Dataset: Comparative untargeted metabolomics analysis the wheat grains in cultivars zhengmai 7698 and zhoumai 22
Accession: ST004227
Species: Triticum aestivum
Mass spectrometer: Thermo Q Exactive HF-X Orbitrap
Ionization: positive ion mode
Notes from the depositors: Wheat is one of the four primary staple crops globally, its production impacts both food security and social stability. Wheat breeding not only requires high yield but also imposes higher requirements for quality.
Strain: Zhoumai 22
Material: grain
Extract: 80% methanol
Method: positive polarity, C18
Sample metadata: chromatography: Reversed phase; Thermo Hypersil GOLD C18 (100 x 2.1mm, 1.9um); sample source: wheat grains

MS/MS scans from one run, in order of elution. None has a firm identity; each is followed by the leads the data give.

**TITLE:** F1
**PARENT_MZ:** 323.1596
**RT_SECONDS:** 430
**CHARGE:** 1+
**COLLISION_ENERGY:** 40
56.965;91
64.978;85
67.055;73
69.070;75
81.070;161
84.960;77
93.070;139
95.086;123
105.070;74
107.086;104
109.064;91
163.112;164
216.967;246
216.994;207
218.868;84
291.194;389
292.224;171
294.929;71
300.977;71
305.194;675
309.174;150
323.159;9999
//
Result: Low-mass fragments fit 107.086 C8H11+, 105.070 C8H9+, 95.086 C7H11+, 93.070 C7H9+, 81.070 C6H9+, 69.070 C5H9+, 67.055 C5H7+.

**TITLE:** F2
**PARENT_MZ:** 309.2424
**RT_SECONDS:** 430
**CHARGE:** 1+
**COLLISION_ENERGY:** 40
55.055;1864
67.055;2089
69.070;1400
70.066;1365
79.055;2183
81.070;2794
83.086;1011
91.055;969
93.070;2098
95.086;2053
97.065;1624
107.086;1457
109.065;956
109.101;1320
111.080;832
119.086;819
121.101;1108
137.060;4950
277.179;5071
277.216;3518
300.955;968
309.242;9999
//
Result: Neutral losses: CH4O to 277.216. Low-mass fragments fit 121.101 C9H13+, 119.086 C9H11+, 111.080 C7H11O+, 109.101 C8H13+, 109.065 C7H9O+, 107.086 C8H11+, 97.065 C6H9O+, 95.086 C7H11+, 93.070 C7H9+, 91.055 C7H7+, 83.086 C6H11+, 81.070 C6H9+, 79.055 C6H7+, 70.066 C4H8N+, 69.070 C5H9+, 67.055 C5H7+, 55.055 C4H7+. The spectrum may be mixed.

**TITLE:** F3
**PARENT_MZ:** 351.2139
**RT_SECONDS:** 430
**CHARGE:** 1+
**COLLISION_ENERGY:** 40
56.966;1114
79.055;1210 C6H7+
81.070;1154 C6H9+
90.977;3743
91.055;1031 C7H7+
93.070;1569 C7H9+
105.070;1160 C8H9+
107.086;1126 C8H11+
119.086;1397 C9H11+
133.101;1417 C10H13+
135.117;1137 C10H15+
147.117;1445 C11H15+
216.089;1001
221.115;1857 C11H18NaO3+
229.074;999
241.195;1255
259.205;3198 C18H27O+ (loss of H5NaO4)
263.127;1289 C13H20NaO4+ (loss of C5H12O)
282.905;2033
319.193;1862
337.206;1213
351.217;9999 precursor
//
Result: Tentative composition C18H32NaO5+. (p = 0.59) The spectrum may be mixed.

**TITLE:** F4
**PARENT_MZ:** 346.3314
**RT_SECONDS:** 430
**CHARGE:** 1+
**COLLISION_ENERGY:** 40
57.071;517 C4H9+
70.066;846 C4H8N+
71.086;161
72.081;519 C4H10N+
80.948;298
88.076;1550 C4H10NO+
90.977;194
102.092;941 C5H12NO+
120.081;606
135.081;145
174.128;212
199.144;189
219.149;154
247.144;272
278.893;141
284.295;4057 C18H38NO+ (loss of C2H6O2)
285.297;391
300.966;161
328.324;357
329.142;192
333.175;279
346.331;9999 precursor
//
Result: Tentatively 2-[2-(2-hydroxyethoxy)ethyl-tetradecylamino]ethanol, CCCCCCCCCCCCCCN(CCO)CCOCCO or a related isomer (C20H43NO3, [M+H]+). (p = 0.50).
Possible structures for C20H43NO3 [M+H]+ (probability): 2-[2-(2-hydroxyethoxy)ethyl-tetradecylamino]ethanol, CCCCCCCCCCCCCCN(CCO)CCOCCO: 0.50; not listed: 0.50

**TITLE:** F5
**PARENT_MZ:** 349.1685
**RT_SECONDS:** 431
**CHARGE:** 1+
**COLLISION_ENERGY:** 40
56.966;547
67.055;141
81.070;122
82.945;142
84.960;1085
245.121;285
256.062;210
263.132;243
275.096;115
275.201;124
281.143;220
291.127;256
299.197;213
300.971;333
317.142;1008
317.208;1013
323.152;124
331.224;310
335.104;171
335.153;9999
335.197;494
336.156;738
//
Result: Formula candidates: C16H29O6S+ (score 0.13, explains 48%). The spectrum may be mixed.

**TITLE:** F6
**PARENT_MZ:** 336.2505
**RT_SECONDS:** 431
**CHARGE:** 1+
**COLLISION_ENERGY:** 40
67.055;8425 C5H7+
69.071;5352 C5H9+
70.066;9999 C4H8N+
81.070;7114 C6H9+
86.060;9514 C4H8NO+
95.086;7666 C7H11+
153.089;6902 C7H14NaO2+
180.099;7239 C8H15NNaO2+
300.976;9701
308.259;5763
318.210;5939
//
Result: Tentative composition C18H35NNaO3+. This ion alone may not settle the call. (p = 0.88) The spectrum may be mixed.

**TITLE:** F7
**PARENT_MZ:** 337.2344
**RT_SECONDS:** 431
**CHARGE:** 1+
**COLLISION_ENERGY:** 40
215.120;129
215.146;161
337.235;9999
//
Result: The ion is C18H34NaO4+. This ion alone may not settle the call.

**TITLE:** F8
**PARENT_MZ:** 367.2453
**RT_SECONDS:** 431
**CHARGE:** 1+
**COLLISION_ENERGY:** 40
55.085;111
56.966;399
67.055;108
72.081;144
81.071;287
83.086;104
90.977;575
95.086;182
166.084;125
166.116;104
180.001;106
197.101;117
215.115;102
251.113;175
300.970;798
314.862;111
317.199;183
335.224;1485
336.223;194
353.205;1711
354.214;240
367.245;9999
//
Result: Tentative composition C19H36NaO5+. This ion alone may not settle the call.

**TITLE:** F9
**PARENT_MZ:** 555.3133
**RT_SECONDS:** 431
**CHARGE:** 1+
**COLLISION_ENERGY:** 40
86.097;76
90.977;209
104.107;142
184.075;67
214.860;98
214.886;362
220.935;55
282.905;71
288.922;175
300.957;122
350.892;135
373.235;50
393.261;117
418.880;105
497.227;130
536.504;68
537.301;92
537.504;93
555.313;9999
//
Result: Neutral losses: C6H10O5 to 393.261. Low-mass fragments fit 104.107 C5H14NO+, 86.097 C5H12N+.

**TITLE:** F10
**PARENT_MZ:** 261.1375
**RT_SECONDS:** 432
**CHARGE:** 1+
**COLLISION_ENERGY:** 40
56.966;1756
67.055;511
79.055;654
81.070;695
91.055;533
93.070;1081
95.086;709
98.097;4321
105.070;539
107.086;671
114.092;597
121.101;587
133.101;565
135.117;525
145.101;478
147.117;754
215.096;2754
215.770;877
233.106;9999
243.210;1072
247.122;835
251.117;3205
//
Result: Neutral losses: C2H4 to 233.106. Low-mass fragments fit 135.117 C10H15+, 133.101 C10H13+, 121.101 C9H13+, 114.092 C6H12NO+, 107.086 C8H11+, 105.070 C8H9+, 98.097 C6H12N+, 95.086 C7H11+, 93.070 C7H9+, 91.055 C7H7+, 81.070 C6H9+, 79.055 C6H7+, 67.055 C5H7+. The spectrum may be mixed.

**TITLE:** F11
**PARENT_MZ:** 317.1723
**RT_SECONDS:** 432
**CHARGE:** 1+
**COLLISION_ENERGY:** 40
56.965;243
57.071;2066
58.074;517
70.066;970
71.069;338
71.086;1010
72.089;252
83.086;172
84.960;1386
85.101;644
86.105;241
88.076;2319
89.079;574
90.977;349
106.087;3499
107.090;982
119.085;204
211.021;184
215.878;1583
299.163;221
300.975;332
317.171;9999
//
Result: Low-mass fragments fit 106.087 C4H12NO2+, 88.076 C4H10NO+, 85.101 C6H13+, 71.086 C5H11+, 70.066 C4H8N+, 57.071 C4H9+. The spectrum may be mixed.

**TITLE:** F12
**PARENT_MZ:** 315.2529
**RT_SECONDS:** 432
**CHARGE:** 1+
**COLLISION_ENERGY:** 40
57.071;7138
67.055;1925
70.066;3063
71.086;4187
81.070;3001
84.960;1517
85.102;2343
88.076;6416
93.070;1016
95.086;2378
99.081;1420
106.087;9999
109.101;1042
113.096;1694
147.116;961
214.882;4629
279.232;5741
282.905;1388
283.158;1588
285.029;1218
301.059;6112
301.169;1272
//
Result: Neutral losses: 2 H2O to 279.232. Low-mass fragments fit 113.096 C7H13O+, 109.101 C8H13+, 106.087 C4H12NO2+, 99.081 C6H11O+, 95.086 C7H11+, 93.070 C7H9+, 88.076 C4H10NO+, 85.102 C6H13+, 81.070 C6H9+, 71.086 C5H11+, 70.066 C4H8N+, 67.055 C5H7+, 57.071 C4H9+. The spectrum may be mixed.

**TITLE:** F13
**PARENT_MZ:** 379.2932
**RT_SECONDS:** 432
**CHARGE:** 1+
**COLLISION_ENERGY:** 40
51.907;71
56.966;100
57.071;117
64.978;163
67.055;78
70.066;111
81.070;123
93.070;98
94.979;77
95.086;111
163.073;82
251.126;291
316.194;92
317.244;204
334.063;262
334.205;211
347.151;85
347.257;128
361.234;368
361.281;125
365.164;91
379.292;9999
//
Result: Low-mass fragments fit 95.086 C7H11+, 93.070 C7H9+, 81.070 C6H9+, 57.071 C4H9+. The spectrum may be mixed.

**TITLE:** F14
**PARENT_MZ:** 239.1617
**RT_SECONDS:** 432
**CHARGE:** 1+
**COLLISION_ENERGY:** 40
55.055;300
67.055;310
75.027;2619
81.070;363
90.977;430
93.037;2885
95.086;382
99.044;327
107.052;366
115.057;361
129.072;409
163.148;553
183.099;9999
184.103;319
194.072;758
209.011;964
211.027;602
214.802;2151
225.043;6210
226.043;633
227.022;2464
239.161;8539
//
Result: Likely siloxane background ion. A better scan would help confirm this. (p = 0.93)

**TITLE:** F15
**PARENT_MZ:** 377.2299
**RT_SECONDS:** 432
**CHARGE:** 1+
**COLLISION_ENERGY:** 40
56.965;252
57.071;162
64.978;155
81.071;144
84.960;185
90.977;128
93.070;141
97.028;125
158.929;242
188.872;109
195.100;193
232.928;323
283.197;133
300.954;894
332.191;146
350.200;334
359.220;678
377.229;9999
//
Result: Tentative composition C20H34NaO5+. A better scan would help confirm this.

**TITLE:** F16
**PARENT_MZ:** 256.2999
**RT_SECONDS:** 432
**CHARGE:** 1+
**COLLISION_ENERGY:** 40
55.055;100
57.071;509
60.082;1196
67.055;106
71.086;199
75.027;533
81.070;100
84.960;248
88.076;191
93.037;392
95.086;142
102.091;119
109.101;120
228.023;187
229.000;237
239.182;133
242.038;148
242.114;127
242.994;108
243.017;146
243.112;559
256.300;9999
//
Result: The ion is C17H38N+. The spectrum may be mixed.

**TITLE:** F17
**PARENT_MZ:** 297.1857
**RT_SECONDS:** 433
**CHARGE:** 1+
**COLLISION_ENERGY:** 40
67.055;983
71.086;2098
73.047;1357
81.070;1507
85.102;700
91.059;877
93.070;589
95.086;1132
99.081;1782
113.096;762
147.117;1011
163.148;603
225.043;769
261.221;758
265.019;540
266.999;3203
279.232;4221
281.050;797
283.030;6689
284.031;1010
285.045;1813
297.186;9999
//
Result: Reads as magnesium adduct ion (MgC14H29N2OS+). A better scan would help confirm this. (p = 0.93) The spectrum may be mixed.

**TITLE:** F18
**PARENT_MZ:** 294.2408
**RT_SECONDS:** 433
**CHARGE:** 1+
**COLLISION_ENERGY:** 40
55.055;364 C4H7+
67.055;557 C5H7+
69.071;263 C5H9+
79.055;406 C6H7+
81.071;597 C6H9+
83.086;215 C6H11+
90.977;961
91.055;263 C7H7+
93.070;541 C7H9+
95.086;579 C7H11+
107.086;378 C8H11+
109.102;232 C8H13+
119.086;293 C9H11+
121.101;431 C9H13+
133.101;226 C10H13+
158.964;502
216.249;420
226.953;250
234.108;292
259.207;216
277.216;1365
294.242;9999 precursor
//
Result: The ion is C16H33NNaO2+. Likely class: Carboxylic acids and derivatives. This ion alone may not settle the call. (p = 0.93)

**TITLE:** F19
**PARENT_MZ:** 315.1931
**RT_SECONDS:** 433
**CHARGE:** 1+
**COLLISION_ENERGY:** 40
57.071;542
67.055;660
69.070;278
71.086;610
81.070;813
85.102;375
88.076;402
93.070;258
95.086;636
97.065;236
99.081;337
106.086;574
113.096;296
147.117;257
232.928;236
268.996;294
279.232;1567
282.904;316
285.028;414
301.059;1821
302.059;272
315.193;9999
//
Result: The ion is C18H28NaO3+. This ion alone may not settle the call. The spectrum may be mixed.

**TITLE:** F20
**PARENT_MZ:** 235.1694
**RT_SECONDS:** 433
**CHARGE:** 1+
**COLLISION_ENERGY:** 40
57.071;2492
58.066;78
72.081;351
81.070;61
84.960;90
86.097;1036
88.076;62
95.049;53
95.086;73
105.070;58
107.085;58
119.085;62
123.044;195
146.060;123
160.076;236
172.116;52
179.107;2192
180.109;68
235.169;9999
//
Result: Neutral losses: C4H8 to 179.107. Low-mass fragments fit 123.044 C7H7O2+, 86.097 C5H12N+, 72.081 C4H10N+, 57.071 C4H9+.

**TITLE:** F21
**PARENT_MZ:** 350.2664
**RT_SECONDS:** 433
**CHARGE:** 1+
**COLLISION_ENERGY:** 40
56.966;644
67.055;608 C5H7+
79.055;887 C6H7+
81.070;754 C6H9+
84.960;2001
90.977;2590
93.070;1075 C7H9+
105.070;785 C8H9+
107.086;719 C8H11+
119.086;848 C9H11+
121.101;623 C9H13+
133.101;757 C10H13+
135.116;651 C10H15+
147.116;792 C11H15+
161.132;698 C12H17+
215.259;636
220.935;612
259.206;2242 C18H27O+ (loss of CH10NNaO2)
282.905;1647
319.190;649
336.156;2450
350.267;9999 precursor
//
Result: Tentative composition C19H37NNaO3+. This ion alone may not settle the call. (p = 0.88) The spectrum may be mixed.

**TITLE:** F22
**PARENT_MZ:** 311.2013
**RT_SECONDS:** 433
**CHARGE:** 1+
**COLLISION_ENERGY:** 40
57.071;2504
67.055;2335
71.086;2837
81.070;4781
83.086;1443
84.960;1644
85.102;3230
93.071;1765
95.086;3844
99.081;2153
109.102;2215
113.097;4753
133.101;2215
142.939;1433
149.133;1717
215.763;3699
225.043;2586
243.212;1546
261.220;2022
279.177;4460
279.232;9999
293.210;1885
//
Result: Neutral losses: CH4O to 279.177. Low-mass fragments fit 149.133 C11H17+, 133.101 C10H13+, 113.097 C7H13O+, 109.102 C8H13+, 99.081 C6H11O+, 95.086 C7H11+, 93.071 C7H9+, 85.102 C6H13+, 83.086 C6H11+, 81.070 C6H9+, 71.086 C5H11+, 67.055 C5H7+. The spectrum may be mixed.
